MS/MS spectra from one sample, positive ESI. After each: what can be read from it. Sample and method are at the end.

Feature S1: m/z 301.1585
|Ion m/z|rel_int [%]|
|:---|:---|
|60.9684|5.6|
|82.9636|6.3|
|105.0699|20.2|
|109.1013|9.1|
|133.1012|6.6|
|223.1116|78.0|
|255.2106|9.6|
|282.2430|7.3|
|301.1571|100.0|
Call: C22H21O+; most likely C22H20O as [M+H]+. No structure assigned. This scan alone may not settle the call. (p = 0.86). Eluted at 5.7 min.
Annotated peaks: m/z 105.0699 C8H9+ loss of C14H12O; m/z 109.1013 C8H13+ loss of C14H8O; m/z 133.1012 C10H13+ loss of C12H8O; m/z 223.1116 C16H15O+ loss of C6H6; m/z 301.1571 C22H21O+ precursor

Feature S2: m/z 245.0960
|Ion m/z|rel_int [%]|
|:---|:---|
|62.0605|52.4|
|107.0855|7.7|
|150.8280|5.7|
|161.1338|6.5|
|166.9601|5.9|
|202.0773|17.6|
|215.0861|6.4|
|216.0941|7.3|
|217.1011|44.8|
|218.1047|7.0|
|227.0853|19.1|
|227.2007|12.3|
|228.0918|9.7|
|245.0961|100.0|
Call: C18H13O+; most likely C18H12O as [M+H]+. No structure assigned. Eluted at 5.7 min.

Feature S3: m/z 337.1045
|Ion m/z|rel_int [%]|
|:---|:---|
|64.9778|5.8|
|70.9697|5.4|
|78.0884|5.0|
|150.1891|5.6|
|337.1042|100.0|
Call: Tentative composition C18H18NaO5+. This scan alone may not settle the call. Eluted at 5.7 min.

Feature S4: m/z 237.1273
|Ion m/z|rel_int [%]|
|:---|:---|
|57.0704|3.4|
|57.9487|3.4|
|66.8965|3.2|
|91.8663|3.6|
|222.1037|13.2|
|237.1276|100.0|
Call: C17H17O+; most likely C17H16O as [M+H]+. No structure assigned. (p = 0.75). Eluted at 5.7 min.
Structure candidates for C17H16O [M+H]+, most likely first: 7-methoxy-1,4-dimethylphenanthrene, COc1ccc2c(ccc3c(C)ccc(C)c32)c1: 0.14; not listed: 0.86
Annotated peaks: m/z 57.0704 C4H9+ loss of C13H8O; m/z 222.1037 C16H14O+•; m/z 237.1276 C17H17O+ precursor

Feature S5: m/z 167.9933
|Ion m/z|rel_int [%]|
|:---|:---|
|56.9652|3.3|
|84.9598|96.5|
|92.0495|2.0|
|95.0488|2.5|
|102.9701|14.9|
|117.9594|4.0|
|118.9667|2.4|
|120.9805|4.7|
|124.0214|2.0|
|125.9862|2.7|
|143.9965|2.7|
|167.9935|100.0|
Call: Reads as inorganic or metal-containing ion. (p = 0.80). Eluted at 5.8 min.

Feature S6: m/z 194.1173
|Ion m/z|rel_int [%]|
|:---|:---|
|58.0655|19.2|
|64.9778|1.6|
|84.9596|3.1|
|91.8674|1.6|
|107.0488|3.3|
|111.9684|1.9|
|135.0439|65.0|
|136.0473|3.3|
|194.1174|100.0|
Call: [M]+ of C11H16NO2; best candidate, uncertain: (4-carboxyphenyl)methyl-trimethylazanium, C[N+](C)(C)Cc1ccc(C(=O)O)cc1. (p = 0.58). Eluted at 5.8 min.
Structure candidates for C11H16NO2 [M]+, most likely first: (4-carboxyphenyl)methyl-trimethylazanium, C[N+](C)(C)Cc1ccc(C(=O)O)cc1: 0.58; (3-carboxyphenyl)methyl-trimethylazanium, C[N+](C)(C)Cc1cccc(C(=O)O)c1: 0.06; not listed: 0.36
Annotated peaks: m/z 58.0655 C3H8N+ loss of C8H8O2; m/z 107.0488 C7H7O+ loss of C4H9NO; m/z 135.0439 C8H7O2+ loss of C3H9N; m/z 194.1174 C11H16NO2+ precursor

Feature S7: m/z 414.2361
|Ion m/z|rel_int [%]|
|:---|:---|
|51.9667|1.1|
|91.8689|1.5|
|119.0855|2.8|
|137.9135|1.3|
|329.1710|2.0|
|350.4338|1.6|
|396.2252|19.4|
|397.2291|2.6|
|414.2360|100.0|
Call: C21H33N3NaO4+; most likely C21H33N3O4 as [M+Na]+. No structure assigned. Another ion of the same compound would help confirm this. (p = 0.70). Eluted at 5.9 min.
Annotated peaks: m/z 119.0855 C9H11+; m/z 396.2252 C21H31N3NaO3+ loss of H2O; m/z 414.2360 C21H33N3NaO4+ precursor

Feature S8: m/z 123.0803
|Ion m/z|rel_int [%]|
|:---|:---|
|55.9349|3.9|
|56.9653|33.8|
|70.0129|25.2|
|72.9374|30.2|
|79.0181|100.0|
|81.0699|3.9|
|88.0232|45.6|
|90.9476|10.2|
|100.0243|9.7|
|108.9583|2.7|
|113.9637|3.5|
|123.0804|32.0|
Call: C8H11O+; most likely C8H10O as [M+H]+. No structure assigned. Much of the strong signal is not assigned to this ion. Eluted at 5.9 min.

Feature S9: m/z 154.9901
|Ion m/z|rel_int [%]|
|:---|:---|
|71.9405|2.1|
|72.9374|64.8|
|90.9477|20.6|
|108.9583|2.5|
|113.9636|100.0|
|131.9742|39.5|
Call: Reads as inorganic or metal-containing ion. (p = 0.80). Eluted at 6.0 min.

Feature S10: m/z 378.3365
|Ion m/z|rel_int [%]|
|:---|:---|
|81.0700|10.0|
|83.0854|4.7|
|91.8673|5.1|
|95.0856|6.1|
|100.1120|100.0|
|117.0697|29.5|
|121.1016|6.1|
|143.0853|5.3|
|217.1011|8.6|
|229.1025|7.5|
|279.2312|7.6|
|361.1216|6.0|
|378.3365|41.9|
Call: C24H44NO2+; most likely C24H43NO2 as [M+H]+. No structure assigned. (p = 0.82). Eluted at 6.0 min.
Annotated peaks: m/z 81.0700 C6H9+; m/z 83.0854 C6H11+; m/z 95.0856 C7H11+; m/z 100.1120 C6H14N+; m/z 117.0697 C9H9+; m/z 121.1016 C9H13+; m/z 143.0853 C11H11+; m/z 279.2312 C18H31O2+ loss of C6H13N; m/z 378.3365 C24H44NO2+ precursor

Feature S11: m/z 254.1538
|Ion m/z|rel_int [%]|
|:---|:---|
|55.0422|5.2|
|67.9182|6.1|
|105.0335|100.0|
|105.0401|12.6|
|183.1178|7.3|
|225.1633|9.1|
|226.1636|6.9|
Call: Tentative composition C17H20NO+. (p = 0.87). Eluted at 6.0 min.
Annotated peaks: m/z 105.0335 C7H5O+ loss of C10H15N; m/z 183.1178 C14H15+ loss of C3H5NO

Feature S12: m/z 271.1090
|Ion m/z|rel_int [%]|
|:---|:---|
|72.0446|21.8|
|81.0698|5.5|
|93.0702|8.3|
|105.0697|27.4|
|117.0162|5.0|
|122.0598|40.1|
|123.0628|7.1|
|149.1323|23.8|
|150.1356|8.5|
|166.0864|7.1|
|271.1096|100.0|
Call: Tentative composition C18H16NaO+. Another ion of the same compound would help confirm this. Eluted at 6.1 min.

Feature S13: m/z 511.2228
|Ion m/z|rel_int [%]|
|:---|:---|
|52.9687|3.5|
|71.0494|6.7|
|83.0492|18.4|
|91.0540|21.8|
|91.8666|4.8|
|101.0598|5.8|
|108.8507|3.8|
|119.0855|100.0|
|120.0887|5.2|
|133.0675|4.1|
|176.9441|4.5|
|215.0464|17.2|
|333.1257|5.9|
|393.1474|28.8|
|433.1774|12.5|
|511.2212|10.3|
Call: Tentative composition C29H36O6P+. (p = 0.78). Eluted at 6.2 min.
Structure candidates for C29H35O6P [M+H]+, most likely first: CC(C)(c1ccccc1)c1ccc(OP2(=O)OCC(CO)(CO)CO2)c(C(C)(C)c2ccccc2)c1 (in silico): 0.10; not listed: 0.90
Annotated peaks: m/z 71.0494 C4H7O+; m/z 83.0492 C5H7O+; m/z 91.0540 C7H7+; m/z 101.0598 C5H9O2+; m/z 119.0855 C9H11+; m/z 215.0464 C9H12O4P+; m/z 333.1257 C18H22O4P+ loss of C11H14O2; m/z 433.1774 C23H30O6P+ loss of C6H6; m/z 511.2212 C29H36O6P+ precursor

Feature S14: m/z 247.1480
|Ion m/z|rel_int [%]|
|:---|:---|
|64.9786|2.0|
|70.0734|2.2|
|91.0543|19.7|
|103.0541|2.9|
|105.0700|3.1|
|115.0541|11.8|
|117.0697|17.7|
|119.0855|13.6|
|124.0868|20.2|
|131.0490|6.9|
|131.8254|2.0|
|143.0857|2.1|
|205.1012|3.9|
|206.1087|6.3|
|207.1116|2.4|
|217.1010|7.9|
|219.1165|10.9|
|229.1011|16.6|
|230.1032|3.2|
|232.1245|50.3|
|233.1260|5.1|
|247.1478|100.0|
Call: Losses from the precursor: C2H4 to 219.1165. Small ions: 117.0697 C9H9+, 115.0541 C9H7+, 103.0541 C8H7+, 91.0543 C7H7+. No formula scored well. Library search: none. Eluted at 6.2 min.

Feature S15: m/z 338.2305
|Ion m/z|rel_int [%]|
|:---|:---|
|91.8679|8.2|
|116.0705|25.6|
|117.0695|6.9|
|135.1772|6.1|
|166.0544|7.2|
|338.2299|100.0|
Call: Small ions: 117.0695 C9H9+, 116.0705 C5H10NO2+. No formula scored well. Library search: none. Eluted at 6.2 min.

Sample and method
Source: Marinobacter
Instrument: Q Exactive
Preparation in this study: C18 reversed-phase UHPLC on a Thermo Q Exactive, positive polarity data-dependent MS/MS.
Project: Bacterial inhibitory zone exp 20190118
